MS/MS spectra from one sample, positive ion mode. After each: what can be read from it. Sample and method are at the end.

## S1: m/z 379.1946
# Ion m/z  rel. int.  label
281.2257  100  C21H29+
157.1000  69  C12H13+
133.1003  43  C10H13+
95.0854  29  C7H11+
161.1329  27  C12H17+
81.0702  19  C6H9+
175.1474  16  C13H19+
137.1324  14  C10H17+
379.1966  14  C21H31O4S+ precursor
159.1159  13  C12H15+
123.1168  13  C9H15+
109.1006  12  C8H13+
145.1014  10  C11H13+
85.0645  8  C5H9O+
Interpretation: [M+H-H2O]+ of C21H32O5S; a weak lead is pregnenolone sulfate, CC(=O)C1CCC2C3CC=C4CC(OS(=O)(=O)O)CCC4(C)C3CCC12C or something close to it. Confidence 0.63.
Ranked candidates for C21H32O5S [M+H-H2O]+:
- 0.42 pregnenolone sulfate, CC(=O)C1CCC2C3CC=C4CC(OS(=O)(=O)O)CCC4(C)C3CCC12C
- 0.58 none of these

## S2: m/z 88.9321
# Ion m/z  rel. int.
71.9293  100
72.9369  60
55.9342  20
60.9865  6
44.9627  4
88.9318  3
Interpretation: Reads as inorganic or metal-containing ion. Confidence 0.80.

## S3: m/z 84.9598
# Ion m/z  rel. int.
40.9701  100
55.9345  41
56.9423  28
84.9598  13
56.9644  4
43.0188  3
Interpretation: Reads as inorganic or metal-containing ion. Confidence 0.80.

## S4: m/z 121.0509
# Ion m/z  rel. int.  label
121.0503  100  C5H5N4+ precursor
94.0400  50  C4H4N3+
67.0294  19  C3H3N2+
77.0381  10
52.0185  7  C3H2N+
79.0546  5
91.0540  4
93.0709  2
60.9863  2
62.9821  2
40.0176  1
105.0680  1
67.0519  1
72.9379  1
Interpretation: [M+H]+ of C5H4N4; best candidate, uncertain: Purine, c1ncc2nc[nH]c2n1. The call may need more than this one scan. Confidence 0.59.
Ranked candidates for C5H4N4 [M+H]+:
- 0.59 Purine, c1ncc2nc[nH]c2n1
- 0.41 none of these

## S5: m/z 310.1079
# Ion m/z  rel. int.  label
292.0958  100  C18H14NO3+
103.0542  47  C8H7+
250.0851  41  C16H12NO2+
119.0485  26  C8H7O+
310.1073  25  C18H16NO4+ precursor
222.0908  24  C15H12NO+
293.0986  4
117.0697  3
264.1016  3
150.0275  2
Interpretation: [M+H]+ of C18H15NO4; best candidate, uncertain: O=C(O)CCc1nc(-c2ccc(O)cc2)c(-c2ccccc2)o1. Confidence 0.53.
Ranked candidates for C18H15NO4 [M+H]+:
- 0.53 O=C(O)CCc1nc(-c2ccc(O)cc2)c(-c2ccccc2)o1
- 0.11 O=C(O)CCc1nc(-c2ccccc2)c(-c2ccc(O)cc2)o1
- 0.36 none of these

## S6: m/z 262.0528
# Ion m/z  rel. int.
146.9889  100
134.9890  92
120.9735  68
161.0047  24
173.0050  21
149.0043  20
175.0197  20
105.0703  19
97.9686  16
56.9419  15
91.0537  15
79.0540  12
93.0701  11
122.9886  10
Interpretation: Probably not a sample metabolite as such: iron adduct ion, FeC12H16NO2+. Confidence 0.82.

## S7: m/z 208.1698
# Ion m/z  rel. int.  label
55.0545  100  C4H7+
43.0544  72  C3H7+
79.0544  62  C6H7+
81.0699  56  C6H9+
67.0550  47  C5H7+
57.0707  40  C4H9+
69.0696  37  C5H9+
93.0697  36  C7H9+
96.0804  34  C6H10N+
107.0846  30  C8H11+
82.0653  28  C5H8N+
95.0854  26  C7H11+
41.0389  25  C3H5+
122.0956  25  C8H12N+
Interpretation: Tentative composition C13H22NO+. The call may need more than this one scan. Confidence 0.81.

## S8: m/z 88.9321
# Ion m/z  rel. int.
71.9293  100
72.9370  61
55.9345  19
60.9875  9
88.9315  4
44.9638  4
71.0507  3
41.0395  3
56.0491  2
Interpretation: Reads as inorganic or metal-containing ion. Confidence 0.80.

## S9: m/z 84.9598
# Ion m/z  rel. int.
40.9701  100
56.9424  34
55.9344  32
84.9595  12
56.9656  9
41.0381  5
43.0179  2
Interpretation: Reads as inorganic or metal-containing ion. Confidence 0.80.

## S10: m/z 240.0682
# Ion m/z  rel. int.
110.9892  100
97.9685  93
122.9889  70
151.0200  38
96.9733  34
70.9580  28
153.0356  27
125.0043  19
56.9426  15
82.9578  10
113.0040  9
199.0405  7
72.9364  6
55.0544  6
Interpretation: Probably not a sample metabolite as such: iron adduct ion, FeC10H18NO2+. Confidence 0.81.

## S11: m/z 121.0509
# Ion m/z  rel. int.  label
121.0503  100  C5H5N4+ precursor
94.0397  62  C4H4N3+
67.0292  12  C3H3N2+
77.0383  9
93.0698  3
91.0540  3
52.0181  2
55.0550  2
60.9854  1
Interpretation: [M+H]+ of C5H4N4, probably Purine, c1ncc2nc[nH]c2n1. Confidence 0.84.
Ranked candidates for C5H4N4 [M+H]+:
- 0.84 Purine, c1ncc2nc[nH]c2n1
- 0.16 none of these

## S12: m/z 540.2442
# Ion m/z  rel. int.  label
347.1843  100  C20H27O5+
283.1688  91  C19H23O2+
459.1994  41  C25H31O8+
329.1741  25  C20H25O4+
301.1794  13  C19H25O3+
348.1884  11
460.2004  7
162.1104  6
243.1371  6  C16H19O2+
284.1699  6
330.1782  6
285.1843  6  C19H25O2+
273.1081  5
179.1071  4
Interpretation: Tentative composition C26H38NO11+. Confidence 0.70.

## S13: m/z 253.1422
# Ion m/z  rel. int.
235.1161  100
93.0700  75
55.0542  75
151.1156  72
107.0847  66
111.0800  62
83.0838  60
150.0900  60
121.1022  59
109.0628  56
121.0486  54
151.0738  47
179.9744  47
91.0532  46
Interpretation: Ion formula C12H22NaO4+; adduct and structure open. This ion alone may not settle the call.

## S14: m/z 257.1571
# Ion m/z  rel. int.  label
69.0699  100  C5H9+
95.0852  51  C7H11+
81.0693  50  C6H9+
55.0543  39  C4H7+
61.0112  32  C2H5S+
83.0859  22  C6H11+
67.0537  19  C5H7+
104.1066  19
85.0104  18  C4H5S+
169.1034  17  C10H17S+
71.0500  15  C4H7O+
109.1012  14  C8H13+
105.0699  13  C8H9+
93.0697  13  C7H9+
Interpretation: Tentative composition C14H25O2S+. Confidence 0.72.

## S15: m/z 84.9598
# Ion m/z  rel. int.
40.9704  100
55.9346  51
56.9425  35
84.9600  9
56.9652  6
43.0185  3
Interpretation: Reads as inorganic or metal-containing ion. Confidence 0.80.

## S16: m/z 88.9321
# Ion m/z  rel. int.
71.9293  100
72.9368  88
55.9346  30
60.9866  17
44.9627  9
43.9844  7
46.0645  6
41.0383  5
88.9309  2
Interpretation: Reads as inorganic or metal-containing ion. Confidence 0.80.

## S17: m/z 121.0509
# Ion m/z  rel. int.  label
121.0507  100  C5H5N4+ precursor
94.0399  61  C4H4N3+
67.0294  14  C3H3N2+
79.0544  5
77.0384  5
65.0385  3
52.0186  3  C3H2N+
93.0334  2
91.0532  2
104.0587  1
55.0545  1
43.0289  1
Interpretation: [M+H]+ of C5H4N4; best candidate, uncertain: Purine, c1ncc2nc[nH]c2n1. The call may need more than this one scan. Confidence 0.59.
Ranked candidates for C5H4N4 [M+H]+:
- 0.59 Purine, c1ncc2nc[nH]c2n1
- 0.41 none of these

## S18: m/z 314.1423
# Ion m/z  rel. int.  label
268.1362  100  C14H22NO2S+
314.1404  75  C15H24NO4S+ precursor
296.1306  49  C15H22NO3S+
184.0423  46  C8H10NO2S+
140.0525  35  C7H10NS+
139.0635  34  C7H9NO2+•
250.1271  21
138.0536  20
172.0403  12
55.0543  9  C4H7+
81.0695  8  C6H9+
152.0697  7  C8H10NO2+
164.8711  6
138.0352  5
Interpretation: Tentative composition C15H24NO4S+. Confidence 0.70.

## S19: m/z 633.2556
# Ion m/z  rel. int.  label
633.2536  100  C33H37N4O9+ precursor
299.1381  40  C17H19N2O3+
333.1438  28  C17H21N2O5+
315.1332  26  C17H19N2O4+
301.1191  18  C16H17N2O4+
291.1347  15  C15H19N2O4+
189.1019  14  C11H13N2O+
283.1059  14  C13H17NO6+•
174.0907  12  C11H12NO+
217.0955  8
319.1262  8  C13H21NO8+•
255.1095  8
231.1119  8  C13H15N2O2+
343.1282  7  C18H19N2O5+
Interpretation: Tentative composition C33H37N4O9+. The call may need more than this one scan. Confidence 0.70.

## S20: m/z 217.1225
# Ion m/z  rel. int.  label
81.0688  100  C6H9+
109.0630  41
121.0635  37
175.1104  37
157.1000  37  C12H13+
79.0533  35  C6H7+
199.1094  22
217.1194  19  C14H17O2+ precursor
171.1134  18
142.0756  15
189.1254  14
93.0692  14  C7H9+
143.0830  13
91.0534  13  C7H7+
Interpretation: Ion formula C14H17O2+; adduct and structure open. A better scan would help confirm this. Confidence 0.97.

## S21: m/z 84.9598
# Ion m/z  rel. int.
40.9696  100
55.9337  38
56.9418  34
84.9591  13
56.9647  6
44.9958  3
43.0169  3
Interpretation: Reads as inorganic or metal-containing ion. Confidence 0.80.

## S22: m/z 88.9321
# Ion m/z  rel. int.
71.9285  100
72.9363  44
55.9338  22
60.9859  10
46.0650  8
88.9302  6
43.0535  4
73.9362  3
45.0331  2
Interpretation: Reads as inorganic or metal-containing ion. Confidence 0.80.

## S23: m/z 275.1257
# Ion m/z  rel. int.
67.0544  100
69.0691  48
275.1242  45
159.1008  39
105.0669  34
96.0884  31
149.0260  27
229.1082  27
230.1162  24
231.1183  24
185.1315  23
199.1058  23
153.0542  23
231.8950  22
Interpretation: Tentative composition C14H20NaO4+.

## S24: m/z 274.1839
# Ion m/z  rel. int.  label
137.1317  100  C10H17+
81.0695  87  C6H9+
95.0850  86  C7H11+
161.1323  57  C12H17+
67.0539  32  C5H7+
119.0851  29  C9H11+
133.1008  25  C10H13+
55.0542  18  C4H7+
69.0697  17  C5H9+
179.1423  16  C12H19O+
135.1172  15  C10H15+
123.0808  12  C8H11O+
71.0497  12  C4H7O+
107.0858  12  C8H11+
Interpretation: Tentative composition C14H28NO2S+. Confidence 0.71.

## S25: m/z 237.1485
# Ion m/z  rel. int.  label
195.1367  100
97.0647  45  C6H9O+
135.0804  39  C9H11O+
55.0545  35  C4H7+
237.1493  33  C14H21O3+ precursor
125.0588  32  C7H9O2+
107.0859  29  C8H11+
67.0533  24  C5H7+
43.0180  23  C2H3O+
79.0538  22  C6H7+
95.0853  21  C7H11+
55.0174  20  C3H3O+
43.0543  20  C3H7+
111.0434  18  C6H7O2+
Interpretation: Ion formula C14H21O3+; adduct and structure open. Confidence 0.99.

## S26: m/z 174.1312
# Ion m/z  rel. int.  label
62.0060  100  CH4NS+
57.0699  98  C4H9+
118.0686  66  C5H12NS+
41.0386  40  C3H5+
174.1303  30  C9H20NS+ precursor
76.0220  19  C2H6NS+
86.0958  11  C5H12N+
90.0366  11  C3H8NS+
58.0645  8  C3H8N+
129.1016  8
132.0850  8
44.0494  6  C2H6N+
70.0641  5  C4H8N+
126.9466  4
Interpretation: Likely formula C9H19NS ([M+H]+, ion C9H20NS+). Confidence 0.89.
Ranked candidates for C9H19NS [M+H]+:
- 0.22 N,N-dibutylmethanethioamide, CCCCN(C=S)CCCC
- 0.78 none of these

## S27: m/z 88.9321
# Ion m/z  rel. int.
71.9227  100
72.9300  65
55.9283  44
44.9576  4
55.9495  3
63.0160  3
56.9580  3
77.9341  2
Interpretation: Reads as inorganic or metal-containing ion. Confidence 0.80.

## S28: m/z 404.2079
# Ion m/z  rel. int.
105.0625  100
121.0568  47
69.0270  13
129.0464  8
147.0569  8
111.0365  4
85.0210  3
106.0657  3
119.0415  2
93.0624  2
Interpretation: Tentative composition C22H30NO6+. This ion alone may not settle the call. Much of the strong signal is not assigned to this ion.

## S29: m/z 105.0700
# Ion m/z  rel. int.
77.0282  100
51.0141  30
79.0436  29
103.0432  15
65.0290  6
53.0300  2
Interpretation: Tentative composition C8H9+. The call may need more than this one scan. Much of the strong signal is not assigned to this ion.

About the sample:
Organism: Homo sapiens
Instrument: 6545 Q-TOF LC/MS
Run details: dose: 40 uL injection
Dataset: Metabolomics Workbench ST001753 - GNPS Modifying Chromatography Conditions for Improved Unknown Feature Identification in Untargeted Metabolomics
